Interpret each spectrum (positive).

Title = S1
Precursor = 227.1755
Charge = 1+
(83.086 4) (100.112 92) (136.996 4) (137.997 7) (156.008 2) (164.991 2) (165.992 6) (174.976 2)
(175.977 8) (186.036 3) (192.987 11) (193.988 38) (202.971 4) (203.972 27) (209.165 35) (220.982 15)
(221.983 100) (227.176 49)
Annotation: Composition C12H23N2O2+; not identified further. A better scan would help confirm this. Much of the strong signal is not assigned to this ion. RT = 0.5 min

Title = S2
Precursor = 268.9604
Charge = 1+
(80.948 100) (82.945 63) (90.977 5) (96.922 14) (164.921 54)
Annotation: Likely inorganic or metal-containing ion. Confidence 0.80. RT = 0.6 min

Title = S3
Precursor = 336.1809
(75.044 1)[C3H7O2+] (83.049 1)[C5H7O+] (84.081 3)[C5H10N+] (85.028 1)[C4H5O2+] (86.097 3)[C5H12N+] (93.055 1)[C3H9O3+] (96.081 1)[C6H10N+] (98.060 1)[C5H8NO+]
(99.044 1)[C5H7O2+] (109.076 1) (110.060 1)[C6H8NO+] (111.044 1)[C6H7O2+] (116.071 1)[C5H10NO2+] (120.081 2)[C8H10N+] (122.071 1) (124.076 1)[C7H10NO+]
(127.033 1) (129.102 2) (130.086 1)[C6H12NO2+] (136.076 1)[C8H10NO+] (144.102 1)[C7H14NO2+ loss of C11H12O3] (160.097 1)[C7H14NO3+ loss of C11H12O2] (162.113 1)[C7H16NO3+ loss of C11H10O2] (166.052 1)
(166.123 1)[C10H16NO+ loss of C8H10O4] (180.102 2)[C10H14NO2+ loss of C8H12O3] (208.133 2)[C12H18NO2+ loss of C6H8O3] (276.126 1) (290.142 1) (292.163 1) (318.103 1) (318.141 4)
(318.173 2) (319.092 1) (319.130 2) (336.181 100)[C18H26NO5+ (precursor)]
Annotation: Ion formula probably C18H26NO5+. A better scan would help confirm this. Confidence 0.77. RT = 0.7 min

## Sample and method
Source given for the study: Ocean Environmental Samples
Acquired on: Q Exactive
Sample: method: Q Exactive
Dataset: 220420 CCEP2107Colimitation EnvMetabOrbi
Keywords: Ocean
Repository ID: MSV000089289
